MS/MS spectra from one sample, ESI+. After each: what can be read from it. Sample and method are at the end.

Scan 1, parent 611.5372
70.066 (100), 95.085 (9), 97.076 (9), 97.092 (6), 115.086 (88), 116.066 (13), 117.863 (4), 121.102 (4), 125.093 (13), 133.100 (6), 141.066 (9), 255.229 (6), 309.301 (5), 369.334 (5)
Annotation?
Best ion formula, uncertain: C36H71N2O5+. RT 29.2 min.
Annotated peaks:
  70.066 = C4H8N+
  95.085 = C7H11+
  97.076 = C5H9N2+
  115.086 = C5H11N2O+
  133.100 = C10H13+
  141.066 = C6H9N2O2+
  255.229 = C16H31O2+
  369.334 = C23H45O3+

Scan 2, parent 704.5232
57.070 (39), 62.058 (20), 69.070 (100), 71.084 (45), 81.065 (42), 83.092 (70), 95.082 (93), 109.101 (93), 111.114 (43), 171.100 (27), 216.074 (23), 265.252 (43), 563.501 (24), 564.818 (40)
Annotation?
C38H75NO8P+; most likely C38H74NO8P as [M+H]+. No structure assigned. Class: Glycerophospholipids. RT 29.2 min.
Chance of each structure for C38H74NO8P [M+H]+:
  CCCCCCCCCCCCCCCC(=O)OCC(COP(=O)(O)OCCN)OC(=O)CCCCCCCC1CC1CCCCCC: 0.13
  something else: 0.87
Annotated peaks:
  57.070 = C4H9+
  62.058 = C2H8NO+
  69.070 = C5H9+
  71.084 = C5H11+
  109.101 = C8H13+
  171.100 = C9H15O3+
  265.252 = C18H33O+
  563.501 = C36H67O4+

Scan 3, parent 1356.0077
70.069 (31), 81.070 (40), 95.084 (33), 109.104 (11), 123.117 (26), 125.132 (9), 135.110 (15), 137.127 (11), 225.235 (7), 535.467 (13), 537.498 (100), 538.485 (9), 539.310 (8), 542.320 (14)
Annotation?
The ion is C72H145N2O16P2+. Another ion of the same compound would help confirm this. Much of the strong signal is not assigned to this ion. RT 29.3 min.

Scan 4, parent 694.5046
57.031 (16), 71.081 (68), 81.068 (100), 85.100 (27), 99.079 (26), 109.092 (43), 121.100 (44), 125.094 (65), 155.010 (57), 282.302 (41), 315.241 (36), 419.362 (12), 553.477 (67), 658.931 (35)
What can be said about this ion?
Best ion formula, uncertain: C36H73NO9P+. RT 29.3 min.
Annotated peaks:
  81.068 = C6H9+
  85.100 = C6H13+
  99.079 = C6H11O+
  121.100 = C9H13+
  125.094 = C8H13O+
  155.010 = C3H8O5P+
  419.362 = C24H52O3P+
  553.477 = C34H65O5+

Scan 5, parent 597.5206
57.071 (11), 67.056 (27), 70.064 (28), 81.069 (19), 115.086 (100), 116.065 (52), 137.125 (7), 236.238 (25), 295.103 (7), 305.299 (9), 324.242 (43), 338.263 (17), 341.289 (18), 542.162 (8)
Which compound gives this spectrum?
Best ion formula, uncertain: C35H69N2O5+. Class: Carboxylic acids and derivatives. RT 29.3 min.
Chance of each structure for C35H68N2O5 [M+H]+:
  5-amino-2-(9-undecanoyloxynonadecanoylamino)pentanoic acid, CCCCCCCCCCC(=O)OC(CCCCCCCCCC)CCCCCCCC(=O)NC(CCCN)C(=O)O: 0.34
  5-amino-2-(9-decanoyloxyicosanoylamino)pentanoic acid, CCCCCCCCCCCC(CCCCCCCC(=O)NC(CCCN)C(=O)O)OC(=O)CCCCCCCCC: 0.08
  5-amino-2-(9-dodecanoyloxyoctadecanoylamino)pentanoic acid, CCCCCCCCCCCC(=O)OC(CCCCCCCCC)CCCCCCCC(=O)NC(CCCN)C(=O)O: 0.04
  CCCCCCCCCCCCC(=O)OC(CCCCCCCC)CCCCCCCC(=O)NC(CCCN)C(=O)O: 0.03
  something else: 0.51
Annotated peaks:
  57.071 = C4H9+
  67.056 = C5H7+
  70.064 = C4H8N+
  81.069 = C6H9+
  115.086 = C5H11N2O+
  236.238 = C16H30N+

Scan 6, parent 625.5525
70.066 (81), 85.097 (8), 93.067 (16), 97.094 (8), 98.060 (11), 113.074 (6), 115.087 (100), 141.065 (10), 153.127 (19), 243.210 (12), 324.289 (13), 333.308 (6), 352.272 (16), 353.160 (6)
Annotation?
Best ion formula, uncertain: C37H73N2O5+. Class: Carboxylic acids and derivatives. RT 29.3 min.
Chance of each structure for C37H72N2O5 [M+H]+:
  CCCCCCCCCCCCCCCC(=O)OC(CCCCCCCCCCCCC)CC(=O)NC(CCCN)C(=O)O: 0.15
  5-amino-2-(9-decanoyloxydocosanoylamino)pentanoic acid, CCCCCCCCCCCCCC(CCCCCCCC(=O)NC(CCCN)C(=O)O)OC(=O)CCCCCCCCC: 0.06
  5-amino-2-(7-docosanoyloxydecanoylamino)pentanoic acid, CCCCCCCCCCCCCCCCCCCCCC(=O)OC(CCC)CCCCCC(=O)NC(CCCN)C(=O)O: 0.05
  5-amino-2-(9-undecanoyloxyhenicosanoylamino)pentanoic acid, CCCCCCCCCCCCC(CCCCCCCC(=O)NC(CCCN)C(=O)O)OC(=O)CCCCCCCCCC: 0.05
  5-amino-2-(7-henicosanoyloxyundecanoylamino)pentanoic acid, CCCCCCCCCCCCCCCCCCCCC(=O)OC(CCCC)CCCCCC(=O)NC(CCCN)C(=O)O: 0.05
  something else: 0.64
Annotated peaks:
  70.066 = C4H8N+
  93.067 = C2H9N2O2+
  98.060 = C5H8NO+
  115.087 = C5H11N2O+
  141.065 = C6H9N2O2+
  153.127 = C10H17O+
  243.210 = C18H27+
  324.289 = C20H38NO2+
  333.308 = C18H41N2O3+

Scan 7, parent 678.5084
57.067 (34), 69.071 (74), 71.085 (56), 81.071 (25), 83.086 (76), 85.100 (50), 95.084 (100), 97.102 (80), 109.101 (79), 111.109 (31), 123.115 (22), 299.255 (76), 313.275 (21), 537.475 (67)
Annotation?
C36H73NO8P+; most likely C36H69O8P as [M+NH4]+. No structure assigned. Class: Glycerophospholipids. This scan alone may not settle the call. RT 29.2 min.
Annotated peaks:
  69.071 = C5H9+
  71.085 = C5H11+
  81.071 = C6H9+
  83.086 = C6H11+
  85.100 = C6H13+
  95.084 = C7H11+
  97.102 = C7H13+
  109.101 = C8H13+
  123.115 = C9H15+
  299.255 = C18H35O3+
  313.275 = C19H37O3+

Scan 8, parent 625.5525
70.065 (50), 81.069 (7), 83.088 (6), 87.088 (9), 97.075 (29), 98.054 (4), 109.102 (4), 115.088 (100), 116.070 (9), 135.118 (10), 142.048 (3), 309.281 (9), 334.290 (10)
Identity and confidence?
C37H73N2O5+; most likely C37H72N2O5 as [M+H]+. No structure assigned. Class: Carboxylic acids and derivatives. RT 29.3 min.
Chance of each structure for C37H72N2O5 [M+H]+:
  Ornithine-containing lipid, CC(C)CCCCCCCCCCCC(=O)OC(CCCCCCCCCCCC(C)C)CC(=O)NC(CCCN)C(=O)O: 0.13
  5-amino-2-(9-decanoyloxydocosanoylamino)pentanoic acid, CCCCCCCCCCCCCC(CCCCCCCC(=O)NC(CCCN)C(=O)O)OC(=O)CCCCCCCCC: 0.03
  CCCCCCCCCCCCCCCC(=O)OC(CCCCCCCC)CCCCCCC(=O)NC(CCCN)C(=O)O: 0.03
  something else: 0.81
Annotated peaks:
  70.065 = C4H8N+
  81.069 = C6H9+
  97.075 = C5H9N2+
  115.088 = C5H11N2O+
  116.070 = C5H10NO2+
  135.118 = C10H15+
  309.281 = C20H37O2+
  334.290 = C18H40NO4+

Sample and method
Source: Streptomyces sp.
Instrument: 6530A Q-TOF LC/MS
Sample: latitude and longitude as deposited: 18.06 N, 89.48 W; strain: KL111A
Dataset: Mexican Actinobacterial Isolates
MassIVE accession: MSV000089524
